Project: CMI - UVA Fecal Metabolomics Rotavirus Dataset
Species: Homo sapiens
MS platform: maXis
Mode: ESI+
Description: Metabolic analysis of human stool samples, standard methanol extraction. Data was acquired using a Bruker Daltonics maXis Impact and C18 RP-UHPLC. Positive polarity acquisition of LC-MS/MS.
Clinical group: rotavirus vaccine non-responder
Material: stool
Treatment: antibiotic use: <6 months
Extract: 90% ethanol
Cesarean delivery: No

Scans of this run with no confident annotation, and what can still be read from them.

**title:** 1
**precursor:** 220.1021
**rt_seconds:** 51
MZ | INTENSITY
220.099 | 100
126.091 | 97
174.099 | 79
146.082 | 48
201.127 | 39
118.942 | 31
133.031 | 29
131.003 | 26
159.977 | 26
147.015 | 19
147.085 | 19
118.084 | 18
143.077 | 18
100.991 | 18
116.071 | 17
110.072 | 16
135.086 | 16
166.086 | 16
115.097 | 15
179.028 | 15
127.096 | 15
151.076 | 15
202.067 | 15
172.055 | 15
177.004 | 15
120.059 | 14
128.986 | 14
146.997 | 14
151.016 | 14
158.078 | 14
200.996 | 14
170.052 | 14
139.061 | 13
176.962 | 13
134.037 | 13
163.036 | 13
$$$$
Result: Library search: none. Formula: undetermined. Small ions: 116.071 C5H10NO2+.

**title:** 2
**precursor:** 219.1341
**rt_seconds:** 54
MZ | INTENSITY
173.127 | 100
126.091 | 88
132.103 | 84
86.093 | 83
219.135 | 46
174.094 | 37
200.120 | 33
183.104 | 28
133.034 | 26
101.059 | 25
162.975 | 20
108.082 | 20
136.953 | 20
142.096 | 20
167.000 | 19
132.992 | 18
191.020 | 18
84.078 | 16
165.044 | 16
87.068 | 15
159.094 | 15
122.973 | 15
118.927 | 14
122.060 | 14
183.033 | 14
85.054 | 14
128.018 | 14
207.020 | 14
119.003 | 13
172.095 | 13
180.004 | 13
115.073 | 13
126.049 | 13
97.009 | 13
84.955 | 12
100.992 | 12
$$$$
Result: Composition C9H19N2O4+; not identified further. This scan alone may not settle the call. Some main peaks are unassigned, so the spectrum may be mixed.

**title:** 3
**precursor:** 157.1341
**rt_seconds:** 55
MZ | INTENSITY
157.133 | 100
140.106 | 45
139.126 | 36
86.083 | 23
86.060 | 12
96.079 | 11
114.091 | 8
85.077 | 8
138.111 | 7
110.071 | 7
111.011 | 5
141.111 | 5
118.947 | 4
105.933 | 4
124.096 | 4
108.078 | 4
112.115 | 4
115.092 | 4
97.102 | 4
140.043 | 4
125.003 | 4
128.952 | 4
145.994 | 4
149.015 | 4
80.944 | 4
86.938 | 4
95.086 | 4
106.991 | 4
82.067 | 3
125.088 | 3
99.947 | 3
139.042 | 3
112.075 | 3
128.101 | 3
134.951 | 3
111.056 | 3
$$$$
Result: Composition C8H17N2O+; not identified further. This scan alone may not settle the call.

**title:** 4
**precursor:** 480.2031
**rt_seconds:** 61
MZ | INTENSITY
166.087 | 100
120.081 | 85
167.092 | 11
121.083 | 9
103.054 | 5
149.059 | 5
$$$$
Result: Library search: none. Formula: undetermined. Small ions: 166.087 C9H12NO2+, 120.081 C8H10N+, 103.054 C8H7+. Possible markers: 120.081 (phenylalanine immonium).

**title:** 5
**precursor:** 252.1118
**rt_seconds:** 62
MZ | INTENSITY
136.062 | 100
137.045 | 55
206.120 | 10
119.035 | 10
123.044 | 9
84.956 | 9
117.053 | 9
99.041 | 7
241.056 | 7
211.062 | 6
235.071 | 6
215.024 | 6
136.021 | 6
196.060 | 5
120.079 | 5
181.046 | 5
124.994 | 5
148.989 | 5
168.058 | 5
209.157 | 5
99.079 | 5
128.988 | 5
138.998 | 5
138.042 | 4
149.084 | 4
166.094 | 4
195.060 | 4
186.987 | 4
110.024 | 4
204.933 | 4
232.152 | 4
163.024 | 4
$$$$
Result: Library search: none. Formula: undetermined.

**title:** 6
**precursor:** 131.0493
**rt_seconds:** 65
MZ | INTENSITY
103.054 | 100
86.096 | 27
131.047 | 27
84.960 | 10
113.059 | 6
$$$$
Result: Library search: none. Formula: undetermined. Neutral losses: CO to 103.054. Small ions: 103.054 C8H7+.

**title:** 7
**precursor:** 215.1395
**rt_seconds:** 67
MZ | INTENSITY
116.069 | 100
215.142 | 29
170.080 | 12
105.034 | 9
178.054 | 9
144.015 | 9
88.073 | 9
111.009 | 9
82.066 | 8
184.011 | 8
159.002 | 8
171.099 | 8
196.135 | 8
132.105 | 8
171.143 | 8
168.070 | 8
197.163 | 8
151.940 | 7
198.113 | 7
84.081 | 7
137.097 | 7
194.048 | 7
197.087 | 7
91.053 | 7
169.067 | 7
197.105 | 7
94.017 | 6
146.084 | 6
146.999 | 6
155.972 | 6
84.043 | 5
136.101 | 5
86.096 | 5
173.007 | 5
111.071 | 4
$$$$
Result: Ion formula probably C10H19N2O3+.

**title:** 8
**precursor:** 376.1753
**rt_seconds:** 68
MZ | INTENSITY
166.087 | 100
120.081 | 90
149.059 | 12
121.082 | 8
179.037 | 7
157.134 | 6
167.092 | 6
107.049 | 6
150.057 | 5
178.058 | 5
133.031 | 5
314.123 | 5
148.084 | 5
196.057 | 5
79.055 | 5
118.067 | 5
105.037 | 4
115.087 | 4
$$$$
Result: Ion formula probably C20H26NO6+. This scan alone may not settle the call.

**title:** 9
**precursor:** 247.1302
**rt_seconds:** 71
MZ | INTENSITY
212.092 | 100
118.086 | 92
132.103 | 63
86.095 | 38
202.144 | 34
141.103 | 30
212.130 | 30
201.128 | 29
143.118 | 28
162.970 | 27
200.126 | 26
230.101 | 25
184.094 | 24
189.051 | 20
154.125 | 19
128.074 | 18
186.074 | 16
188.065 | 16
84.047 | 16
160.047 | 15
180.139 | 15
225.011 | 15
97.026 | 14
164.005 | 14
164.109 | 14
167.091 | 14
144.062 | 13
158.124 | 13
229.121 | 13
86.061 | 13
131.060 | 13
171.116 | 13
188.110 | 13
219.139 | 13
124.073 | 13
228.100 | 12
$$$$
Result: Ion formula probably C10H19N2O5+.

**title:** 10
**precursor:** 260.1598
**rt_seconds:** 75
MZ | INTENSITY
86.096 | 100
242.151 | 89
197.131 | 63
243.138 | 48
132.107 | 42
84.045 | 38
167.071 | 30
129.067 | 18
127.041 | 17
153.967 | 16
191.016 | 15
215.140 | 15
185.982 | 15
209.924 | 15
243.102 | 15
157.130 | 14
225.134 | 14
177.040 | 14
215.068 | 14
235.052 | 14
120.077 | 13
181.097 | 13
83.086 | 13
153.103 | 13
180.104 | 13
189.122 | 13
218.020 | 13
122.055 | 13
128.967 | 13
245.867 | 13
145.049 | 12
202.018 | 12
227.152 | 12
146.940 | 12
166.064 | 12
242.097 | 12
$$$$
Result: Composition C11H22N3O4+; not identified further. This scan alone may not settle the call.

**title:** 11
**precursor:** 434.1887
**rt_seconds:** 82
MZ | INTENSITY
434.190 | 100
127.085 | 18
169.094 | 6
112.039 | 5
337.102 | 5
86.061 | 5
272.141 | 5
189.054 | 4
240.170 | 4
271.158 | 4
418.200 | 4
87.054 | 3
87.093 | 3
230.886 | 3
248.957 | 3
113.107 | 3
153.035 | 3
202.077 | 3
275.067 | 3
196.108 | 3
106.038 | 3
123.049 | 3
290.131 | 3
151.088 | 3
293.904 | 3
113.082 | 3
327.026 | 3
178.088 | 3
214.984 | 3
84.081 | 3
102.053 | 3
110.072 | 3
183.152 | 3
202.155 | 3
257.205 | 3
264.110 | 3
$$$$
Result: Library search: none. Formula: undetermined. Small ions: 113.107 C6H13N2+, 113.082 C4H9N4+, 112.039 C5H6NO2+, 84.081 C5H10N+.

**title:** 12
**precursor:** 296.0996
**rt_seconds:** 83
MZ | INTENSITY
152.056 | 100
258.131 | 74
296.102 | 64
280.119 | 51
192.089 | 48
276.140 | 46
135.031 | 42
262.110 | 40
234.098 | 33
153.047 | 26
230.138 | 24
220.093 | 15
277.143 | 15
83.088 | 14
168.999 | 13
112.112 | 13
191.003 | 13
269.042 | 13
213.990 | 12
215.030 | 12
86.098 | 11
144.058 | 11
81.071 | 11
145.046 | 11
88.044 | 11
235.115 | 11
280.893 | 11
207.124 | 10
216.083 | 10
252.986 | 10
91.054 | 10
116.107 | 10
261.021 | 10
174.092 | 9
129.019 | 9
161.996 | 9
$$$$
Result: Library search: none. Formula: undetermined. Small ions: 116.107 C6H14NO+, 112.112 C7H14N+, 91.054 C7H7+.

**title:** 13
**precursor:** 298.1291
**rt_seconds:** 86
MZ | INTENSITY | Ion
296.100 | 100 | 
234.112 | 98 | C13H16NO3+ (loss of CH2O2 + H2O)
280.117 | 94 | C14H18NO5+ (loss of H2O)
152.055 | 87 | C4H10NO5+
192.087 | 48 | C7H14NO5+
262.107 | 48 | C14H16NO4+ (loss of 2 H2O)
135.030 | 42 | 
153.041 | 30 | C7H7NO3+•
144.079 | 27 | 
244.097 | 27 | C14H14NO3+ (loss of 3 H2O)
252.128 | 25 | 
91.054 | 24 | C7H7+
120.081 | 20 | C8H10N+
281.125 | 20 | C14H19NO5+•
79.055 | 19 | C6H7+
156.081 | 19 | C11H10N+
136.030 | 18 | 
220.100 | 18 | 
178.071 | 17 | C6H12NO5+
132.082 | 17 | 
130.066 | 15 | C9H8N+
141.056 | 15 | 
255.012 | 15 | 
278.121 | 14 | 
164.120 | 14 | C11H16O+•
133.087 | 13 | C6H13O3+
107.052 | 13 | 
162.093 | 12 | 
219.933 | 12 | 
213.903 | 11 | 
239.138 | 11 | 
121.071 | 11 | 
146.051 | 11 | 
185.071 | 11 | 
232.097 | 11 | C13H14NO3+ (loss of CH6O3)
254.059 | 11 | 
$$$$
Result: Ion C14H20NO6+, likely [M+H]+ of C14H19NO6; structure open. Estimated probability 0.89.
Possible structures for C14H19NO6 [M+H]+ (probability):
  O=C(O)C(Cc1ccccc1)NCC1(O)OCC(O)C1O 0.22
  O=C(O)C(Cc1ccccc1)NCC(=O)C(O)C(O)CO 0.10
  something else 0.68

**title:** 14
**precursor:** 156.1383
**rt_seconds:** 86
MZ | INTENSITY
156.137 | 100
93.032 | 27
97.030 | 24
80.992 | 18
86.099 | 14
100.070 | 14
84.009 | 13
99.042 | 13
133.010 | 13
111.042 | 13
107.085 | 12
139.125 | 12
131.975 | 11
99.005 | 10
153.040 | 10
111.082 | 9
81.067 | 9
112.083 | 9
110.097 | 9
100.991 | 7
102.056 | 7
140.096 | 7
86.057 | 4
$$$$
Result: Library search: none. Formula: undetermined. Neutral losses: C2H6O to 110.097. Small ions: 110.097 C7H12N+.

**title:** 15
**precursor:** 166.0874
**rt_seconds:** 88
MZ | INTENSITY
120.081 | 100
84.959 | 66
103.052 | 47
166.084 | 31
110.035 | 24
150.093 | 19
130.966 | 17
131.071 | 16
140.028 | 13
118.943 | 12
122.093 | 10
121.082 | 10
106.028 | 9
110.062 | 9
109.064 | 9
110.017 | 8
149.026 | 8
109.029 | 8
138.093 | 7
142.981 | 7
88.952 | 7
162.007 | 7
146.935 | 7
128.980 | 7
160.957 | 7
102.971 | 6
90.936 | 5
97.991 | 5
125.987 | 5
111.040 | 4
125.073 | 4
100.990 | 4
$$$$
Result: Composition C9H12NO2+; not identified further. This scan alone may not settle the call.

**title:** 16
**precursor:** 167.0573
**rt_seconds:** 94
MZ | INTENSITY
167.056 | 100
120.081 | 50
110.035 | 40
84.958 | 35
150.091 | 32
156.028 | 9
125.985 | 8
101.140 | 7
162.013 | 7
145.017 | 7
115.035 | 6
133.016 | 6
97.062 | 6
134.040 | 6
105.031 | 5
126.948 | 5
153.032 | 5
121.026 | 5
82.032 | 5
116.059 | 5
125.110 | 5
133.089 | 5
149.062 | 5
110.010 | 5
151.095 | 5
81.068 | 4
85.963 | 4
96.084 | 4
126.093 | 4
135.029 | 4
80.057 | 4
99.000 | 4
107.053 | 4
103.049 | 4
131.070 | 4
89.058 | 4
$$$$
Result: Ion formula probably C6H7N4O2+. This scan alone may not settle the call.
